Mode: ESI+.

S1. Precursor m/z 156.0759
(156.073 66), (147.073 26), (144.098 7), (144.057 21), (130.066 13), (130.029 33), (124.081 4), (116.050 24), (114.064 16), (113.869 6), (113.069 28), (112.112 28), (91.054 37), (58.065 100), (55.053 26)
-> Losses from the precursor: HNCO to 113.069. Low-mass fragments fit 114.064 C4H8N3O+, 58.065 C3H8N+, 55.053 C4H7+. Elutes at 78 s.

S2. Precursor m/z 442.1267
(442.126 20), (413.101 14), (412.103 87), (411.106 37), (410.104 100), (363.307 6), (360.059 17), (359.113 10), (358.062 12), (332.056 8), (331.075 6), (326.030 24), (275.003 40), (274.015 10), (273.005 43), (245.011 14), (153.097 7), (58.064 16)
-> Losses from the precursor: CH4O to 410.104. Low-mass fragments fit 58.064 C3H8N+. Elutes at 130 s.

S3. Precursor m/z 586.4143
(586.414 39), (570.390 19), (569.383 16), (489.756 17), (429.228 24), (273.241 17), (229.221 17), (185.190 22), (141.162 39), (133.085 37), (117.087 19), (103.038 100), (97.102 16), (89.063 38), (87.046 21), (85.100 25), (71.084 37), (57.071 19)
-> [M+NH4]+ of C28H56O11; a weak lead is CCCCCCCCCCOCCOCCOCCOCCOCCOCCOCCOCCOCC(=O)O or something close to it. Likely class: Carboxylic acids and derivatives. A better scan would help confirm this. Elutes at 141 s.
Possible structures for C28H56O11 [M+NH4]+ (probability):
CCCCCCCCCCOCCOCCOCCOCCOCCOCCOCCOCCOCC(=O)O 0.64
other 0.36

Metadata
Organism: Antarctic bacteria
Instrument: Agilent QTOF
Sample: treatment: untreated control; medium: ISP4
Study: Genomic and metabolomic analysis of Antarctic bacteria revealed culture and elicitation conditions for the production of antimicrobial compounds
